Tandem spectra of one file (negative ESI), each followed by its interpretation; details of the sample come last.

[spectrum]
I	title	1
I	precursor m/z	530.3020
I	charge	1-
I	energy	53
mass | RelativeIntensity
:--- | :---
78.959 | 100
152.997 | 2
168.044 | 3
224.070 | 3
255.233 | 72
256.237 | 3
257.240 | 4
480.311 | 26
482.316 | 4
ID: Probably LPC 16:0, C24H50NO7P, as [M+Cl]-. Observed at 9.1 min.

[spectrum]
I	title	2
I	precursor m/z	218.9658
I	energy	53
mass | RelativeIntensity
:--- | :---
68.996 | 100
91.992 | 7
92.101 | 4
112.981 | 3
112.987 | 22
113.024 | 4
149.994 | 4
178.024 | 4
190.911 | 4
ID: Ion C3H2ClF6O2-, likely [M+Cl]- of C3H2F6O2; structure open. Observed at 9.1 min.
Candidates for C3H2F6O2 [M+Cl]-, with the chance of each: 1,1,1,3,3,3-hexafluoropropane-2,2-diol, OC(O)(C(F)(F)F)C(F)(F)F (0.56); other (0.44)

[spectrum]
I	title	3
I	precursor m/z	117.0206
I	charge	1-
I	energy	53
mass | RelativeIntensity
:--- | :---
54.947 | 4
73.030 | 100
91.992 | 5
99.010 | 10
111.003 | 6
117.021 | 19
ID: Composition C5HN4-; not identified further. Another ion of the same compound would help confirm this. Observed at 9.1 min.

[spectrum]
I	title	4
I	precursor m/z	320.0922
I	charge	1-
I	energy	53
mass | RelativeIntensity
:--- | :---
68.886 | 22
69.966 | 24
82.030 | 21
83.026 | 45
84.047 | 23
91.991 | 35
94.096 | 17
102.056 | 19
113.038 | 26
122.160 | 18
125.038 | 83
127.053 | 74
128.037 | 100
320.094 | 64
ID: Ion formula probably C11H18N3O6S-. This spectrum alone may not be enough to confirm it. Observed at 9.1 min.

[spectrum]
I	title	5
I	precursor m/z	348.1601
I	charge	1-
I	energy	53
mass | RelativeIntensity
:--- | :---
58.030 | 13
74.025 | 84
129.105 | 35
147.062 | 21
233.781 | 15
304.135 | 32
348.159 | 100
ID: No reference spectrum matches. No formula scored well. By mass alone: 74.025 C2H4NO2-, 58.030 C2H4NO-. Commonly read as 74.025 (glycinate), though other structures fit. Observed at 9.1 min.

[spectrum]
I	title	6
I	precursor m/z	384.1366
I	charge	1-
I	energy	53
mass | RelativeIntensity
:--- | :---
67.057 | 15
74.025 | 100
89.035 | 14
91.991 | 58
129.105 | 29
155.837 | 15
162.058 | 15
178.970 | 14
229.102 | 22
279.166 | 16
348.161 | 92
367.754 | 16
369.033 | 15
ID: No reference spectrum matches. Candidate ion formulas, none certain: C22H23ClNO3- 0.22. Mass differences fit HCl to 348.161. By mass alone: 74.025 C2H4NO2-. Commonly read as 74.025 (glycinate), though other structures fit. Observed at 9.2 min.

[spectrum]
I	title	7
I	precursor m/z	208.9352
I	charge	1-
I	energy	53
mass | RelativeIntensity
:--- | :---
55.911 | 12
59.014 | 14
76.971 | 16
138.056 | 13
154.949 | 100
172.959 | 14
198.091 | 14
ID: Likely inorganic or metal-containing ion. Observed at 9.2 min.

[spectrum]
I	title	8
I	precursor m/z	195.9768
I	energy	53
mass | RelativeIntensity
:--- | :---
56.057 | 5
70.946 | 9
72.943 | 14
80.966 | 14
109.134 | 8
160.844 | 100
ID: Likely inorganic or metal-containing ion. A better scan would help confirm this. Observed at 9.2 min.

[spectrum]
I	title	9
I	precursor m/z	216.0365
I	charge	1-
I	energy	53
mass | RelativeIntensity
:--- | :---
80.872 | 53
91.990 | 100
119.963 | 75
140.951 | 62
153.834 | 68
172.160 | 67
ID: Likely inorganic or metal-containing ion. Observed at 9.2 min.

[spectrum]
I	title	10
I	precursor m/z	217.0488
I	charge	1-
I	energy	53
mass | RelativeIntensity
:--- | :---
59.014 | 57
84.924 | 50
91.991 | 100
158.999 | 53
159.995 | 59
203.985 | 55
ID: Ion formula probably C6H14ClO6-. A better scan would help confirm this. The spectrum may be mixed. Observed at 9.2 min.

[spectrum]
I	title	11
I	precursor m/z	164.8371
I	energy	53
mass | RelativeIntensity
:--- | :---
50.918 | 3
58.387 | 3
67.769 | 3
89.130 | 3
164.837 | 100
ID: Likely inorganic or metal-containing ion. A better scan would help confirm this. Observed at 9.2 min.

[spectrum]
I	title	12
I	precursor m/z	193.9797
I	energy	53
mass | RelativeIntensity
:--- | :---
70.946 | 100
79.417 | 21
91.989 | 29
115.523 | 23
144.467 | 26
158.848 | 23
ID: Likely inorganic or metal-containing ion. A better scan would help confirm this. Observed at 9.2 min.

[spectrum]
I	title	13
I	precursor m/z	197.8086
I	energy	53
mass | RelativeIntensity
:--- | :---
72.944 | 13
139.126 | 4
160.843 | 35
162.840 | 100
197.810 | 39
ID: Likely inorganic or metal-containing ion. A better scan would help confirm this. Observed at 9.3 min.

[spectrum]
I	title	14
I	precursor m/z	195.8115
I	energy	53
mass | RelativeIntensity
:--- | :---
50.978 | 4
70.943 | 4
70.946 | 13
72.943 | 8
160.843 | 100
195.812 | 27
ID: Likely inorganic or metal-containing ion. The spectrum may be mixed. Observed at 9.3 min.

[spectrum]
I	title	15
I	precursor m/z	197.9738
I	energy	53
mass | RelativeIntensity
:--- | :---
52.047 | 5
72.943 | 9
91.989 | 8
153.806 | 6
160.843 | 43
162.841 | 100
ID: Likely inorganic or metal-containing ion. The spectrum may be mixed. Observed at 9.3 min.

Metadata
Species: Mus musculus
Mass spectrometer: Thermo Q Exactive Orbitrap
Dose: 3 µg per mouse
Treatment: intracerebroventricular leptin
Material: duodenum intestinal content
Time: 4 h after injection
This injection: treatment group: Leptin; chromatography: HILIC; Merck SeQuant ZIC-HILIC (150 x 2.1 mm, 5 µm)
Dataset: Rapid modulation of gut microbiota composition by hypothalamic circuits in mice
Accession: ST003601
